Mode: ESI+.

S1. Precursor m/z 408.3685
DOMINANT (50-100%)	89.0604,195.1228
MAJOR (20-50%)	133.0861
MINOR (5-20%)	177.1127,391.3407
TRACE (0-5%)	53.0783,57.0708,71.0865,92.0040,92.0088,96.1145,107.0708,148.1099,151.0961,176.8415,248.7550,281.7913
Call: [M+NH4]+ of C22H46O5; a weak lead is 2-[2-[2-(2-tetradecoxyethoxy)ethoxy]ethoxy]ethanol, CCCCCCCCCCCCCCOCCOCCOCCOCCO or something close to it. Estimated probability 0.63. Retention time: 6.0 min.
Candidates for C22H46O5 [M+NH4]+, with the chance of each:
  2-[2-[2-(2-tetradecoxyethoxy)ethoxy]ethoxy]ethanol, CCCCCCCCCCCCCCOCCOCCOCCOCCO 0.63
  none of these 0.37
Peak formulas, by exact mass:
  391.3407: C22H47O5+ (NH3 lost)
  195.1228: C8H19O5+

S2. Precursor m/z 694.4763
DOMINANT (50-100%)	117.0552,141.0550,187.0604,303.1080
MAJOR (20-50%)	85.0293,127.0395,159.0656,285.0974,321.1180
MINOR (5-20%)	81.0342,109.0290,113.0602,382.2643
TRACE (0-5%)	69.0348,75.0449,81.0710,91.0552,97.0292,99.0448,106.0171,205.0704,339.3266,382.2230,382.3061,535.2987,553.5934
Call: Fragments with one fitting formula: 117.0552 C5H9O3+, 85.0293 C4H5O2+. No formula scored well. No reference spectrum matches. Retention time: 6.0 min.

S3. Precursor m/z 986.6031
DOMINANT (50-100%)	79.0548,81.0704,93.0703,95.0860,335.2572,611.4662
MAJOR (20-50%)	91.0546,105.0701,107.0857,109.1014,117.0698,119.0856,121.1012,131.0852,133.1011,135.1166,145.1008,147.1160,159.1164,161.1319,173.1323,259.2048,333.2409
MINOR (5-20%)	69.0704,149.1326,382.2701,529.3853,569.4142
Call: Fragments with one fitting formula: 149.1326 C11H17+, 133.1011 C10H13+, 121.1012 C9H13+, 119.0856 C9H11+, 117.0698 C9H9+, 109.1014 C8H13+, 107.0857 C8H11+, 105.0701 C8H9+, 95.0860 C7H11+, 93.0703 C7H9+, 91.0546 C7H7+, 81.0704 C6H9+, 79.0548 C6H7+, 69.0704 C5H9+. No formula scored well. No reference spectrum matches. Retention time: 6.1 min.

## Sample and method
Source: Globba schomburgkii
Mass spectrometer: Q Exactive
Method: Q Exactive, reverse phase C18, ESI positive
Material: leaves
Extract: ethyl acetate (100%)
Title: sdiv ecometabolomics toydataset
MassIVE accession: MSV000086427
